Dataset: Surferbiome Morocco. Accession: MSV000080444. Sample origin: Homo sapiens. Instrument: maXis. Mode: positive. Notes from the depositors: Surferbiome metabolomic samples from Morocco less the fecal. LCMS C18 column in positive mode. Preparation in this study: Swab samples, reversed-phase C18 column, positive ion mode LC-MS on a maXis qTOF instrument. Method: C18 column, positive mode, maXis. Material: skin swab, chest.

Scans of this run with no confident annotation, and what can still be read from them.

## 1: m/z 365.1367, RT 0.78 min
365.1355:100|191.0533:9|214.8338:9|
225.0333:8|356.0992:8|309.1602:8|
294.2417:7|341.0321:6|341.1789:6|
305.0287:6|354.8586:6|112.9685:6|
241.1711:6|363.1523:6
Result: Ion formula probably C20H22NaO5+. Another ion of the same compound would help confirm this.

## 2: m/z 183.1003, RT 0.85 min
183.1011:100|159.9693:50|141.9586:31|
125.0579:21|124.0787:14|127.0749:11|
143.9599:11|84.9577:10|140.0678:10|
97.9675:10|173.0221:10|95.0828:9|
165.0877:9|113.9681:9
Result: Ion formula probably C6H11N6O+. This spectrum alone may not be enough to confirm it.

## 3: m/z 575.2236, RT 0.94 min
337.1055:100 "C18H18NaO5+"|365.1364:70 "C20H22NaO5+"|261.1103:48 "C13H18NaO4+"|
233.0810:24|366.1393:16|338.1074:16|
337.0389:11|262.1131:9|367.1408:9|
366.0675:9|244.0911:8|227.1616:8 "C11H24NaO3+"|
365.1933:8|267.1204:8
Result: Likely formula C31H36O9 ([M+Na]+, ion C31H36NaO9+). Confidence 0.74.
